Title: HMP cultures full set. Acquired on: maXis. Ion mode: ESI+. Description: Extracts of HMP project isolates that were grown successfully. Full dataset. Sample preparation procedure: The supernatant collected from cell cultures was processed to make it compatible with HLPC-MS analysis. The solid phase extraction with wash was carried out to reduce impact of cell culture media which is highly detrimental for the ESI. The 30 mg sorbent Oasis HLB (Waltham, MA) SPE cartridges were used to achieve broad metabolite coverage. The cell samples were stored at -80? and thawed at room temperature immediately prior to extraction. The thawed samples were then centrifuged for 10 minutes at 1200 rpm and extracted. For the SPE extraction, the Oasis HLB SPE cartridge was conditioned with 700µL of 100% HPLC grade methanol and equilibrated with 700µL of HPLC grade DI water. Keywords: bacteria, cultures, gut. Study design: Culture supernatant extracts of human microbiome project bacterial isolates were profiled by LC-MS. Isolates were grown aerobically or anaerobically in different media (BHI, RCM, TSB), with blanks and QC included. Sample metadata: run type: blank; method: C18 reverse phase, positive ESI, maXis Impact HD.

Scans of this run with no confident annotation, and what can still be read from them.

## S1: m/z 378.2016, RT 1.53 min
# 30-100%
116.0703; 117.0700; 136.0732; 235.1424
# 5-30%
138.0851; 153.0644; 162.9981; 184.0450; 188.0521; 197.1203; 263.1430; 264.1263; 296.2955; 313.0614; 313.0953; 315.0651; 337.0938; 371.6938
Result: Main product ions: 235.1424 C13H19N2O2+, 116.0703 C5H10NO2+. Likely formula C19H27N3O5 ([M+H]+, ion C19H28N3O5+). Likely class: Carboxylic acids and derivatives. Confidence 0.80.
Ranked candidates for C19H27N3O5 [M+H]+: Val-Tyr-Pro, CC(C)C(N)C(=O)NC(Cc1ccc(O)cc1)C(=O)N1CCCC1C(=O)O (0.22); Tyr-Val-Pro, CC(C)C(NC(=O)C(N)Cc1ccc(O)cc1)C(=O)N1CCCC1C(=O)O (0.18); other (0.60)

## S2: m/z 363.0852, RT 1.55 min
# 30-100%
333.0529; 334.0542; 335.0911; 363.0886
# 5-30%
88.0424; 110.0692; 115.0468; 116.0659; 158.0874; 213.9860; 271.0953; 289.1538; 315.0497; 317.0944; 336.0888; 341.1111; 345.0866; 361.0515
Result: Losses from the precursor: CO to 335.0911. Ion formula probably C21H15O6+. This scan alone may not settle the call. Much of the strong signal is not assigned to this ion.

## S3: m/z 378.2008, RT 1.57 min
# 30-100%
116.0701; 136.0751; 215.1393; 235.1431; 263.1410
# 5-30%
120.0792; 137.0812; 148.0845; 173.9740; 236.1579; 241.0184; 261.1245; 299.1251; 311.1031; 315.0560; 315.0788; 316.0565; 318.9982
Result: Ion formula probably C19H28N3O5+. Likely class: Carboxylic acids and derivatives. Confidence 0.58.
Ranked candidates for C19H27N3O5 [M+H]+: Val-Tyr-Pro, CC(C)C(N)C(=O)NC(Cc1ccc(O)cc1)C(=O)N1CCCC1C(=O)O (0.19); Tyr-Val-Pro, CC(C)C(NC(=O)C(N)Cc1ccc(O)cc1)C(=O)N1CCCC1C(=O)O (0.12); other (0.69)
